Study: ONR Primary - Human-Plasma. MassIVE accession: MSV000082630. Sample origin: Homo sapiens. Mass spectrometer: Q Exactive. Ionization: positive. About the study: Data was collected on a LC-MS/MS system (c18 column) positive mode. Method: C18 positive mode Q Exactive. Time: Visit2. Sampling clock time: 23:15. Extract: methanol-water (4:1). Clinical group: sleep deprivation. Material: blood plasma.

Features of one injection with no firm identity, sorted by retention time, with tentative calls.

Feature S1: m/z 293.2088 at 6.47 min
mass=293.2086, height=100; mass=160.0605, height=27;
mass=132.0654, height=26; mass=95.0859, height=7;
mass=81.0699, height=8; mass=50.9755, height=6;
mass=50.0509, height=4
Ion formula probably C16H30NaO3+. Another ion of the same compound would help confirm this.

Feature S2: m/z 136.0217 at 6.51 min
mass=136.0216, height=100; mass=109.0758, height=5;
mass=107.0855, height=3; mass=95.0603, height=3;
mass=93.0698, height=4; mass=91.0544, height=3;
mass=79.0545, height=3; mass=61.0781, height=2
Likely inorganic or metal-containing ion. A better scan would help confirm this. Confidence 0.73.

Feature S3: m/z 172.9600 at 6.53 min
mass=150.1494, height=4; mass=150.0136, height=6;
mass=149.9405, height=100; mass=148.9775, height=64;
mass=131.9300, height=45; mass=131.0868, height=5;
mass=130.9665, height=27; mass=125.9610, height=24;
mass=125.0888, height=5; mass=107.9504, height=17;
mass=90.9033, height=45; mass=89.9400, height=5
Likely inorganic or metal-containing ion. Confidence 0.80.

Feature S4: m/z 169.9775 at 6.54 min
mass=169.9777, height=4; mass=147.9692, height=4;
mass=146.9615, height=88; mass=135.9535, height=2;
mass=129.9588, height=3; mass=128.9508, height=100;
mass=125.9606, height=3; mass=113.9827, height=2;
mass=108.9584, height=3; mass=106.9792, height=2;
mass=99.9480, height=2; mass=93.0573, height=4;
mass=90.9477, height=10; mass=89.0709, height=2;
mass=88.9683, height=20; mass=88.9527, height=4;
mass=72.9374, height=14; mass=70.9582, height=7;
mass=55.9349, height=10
Likely inorganic or metal-containing ion. Confidence 0.80.

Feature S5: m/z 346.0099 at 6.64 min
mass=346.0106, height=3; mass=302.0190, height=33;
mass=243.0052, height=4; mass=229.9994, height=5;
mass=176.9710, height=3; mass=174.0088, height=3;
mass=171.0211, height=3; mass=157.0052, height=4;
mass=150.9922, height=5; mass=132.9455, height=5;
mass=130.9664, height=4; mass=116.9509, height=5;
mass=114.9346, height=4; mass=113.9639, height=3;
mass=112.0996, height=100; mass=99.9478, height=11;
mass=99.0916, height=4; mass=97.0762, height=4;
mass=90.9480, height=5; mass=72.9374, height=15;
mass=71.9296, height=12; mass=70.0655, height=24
Probably not a sample metabolite as such: iron adduct ion, FeC10H14N2O8+. Confidence 0.67.

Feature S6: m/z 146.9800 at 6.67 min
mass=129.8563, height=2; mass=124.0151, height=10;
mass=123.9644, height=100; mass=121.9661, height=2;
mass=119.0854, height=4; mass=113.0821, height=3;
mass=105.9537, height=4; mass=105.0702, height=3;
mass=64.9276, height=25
Likely inorganic or metal-containing ion. A better scan would help confirm this. Confidence 0.78.

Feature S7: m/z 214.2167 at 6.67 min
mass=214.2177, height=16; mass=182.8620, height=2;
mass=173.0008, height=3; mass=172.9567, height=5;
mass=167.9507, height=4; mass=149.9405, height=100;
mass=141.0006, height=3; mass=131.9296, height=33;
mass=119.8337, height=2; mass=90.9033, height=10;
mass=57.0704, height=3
Likely inorganic or metal-containing ion. Confidence 0.80.

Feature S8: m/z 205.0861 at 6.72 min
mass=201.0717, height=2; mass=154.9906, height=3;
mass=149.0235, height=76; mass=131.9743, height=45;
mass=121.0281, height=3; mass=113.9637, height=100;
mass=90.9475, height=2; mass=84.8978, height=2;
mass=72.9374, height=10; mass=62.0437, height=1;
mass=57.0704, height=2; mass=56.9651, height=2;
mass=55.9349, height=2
The ion is C12H13O3+. Much of the strong signal is not assigned to this ion.
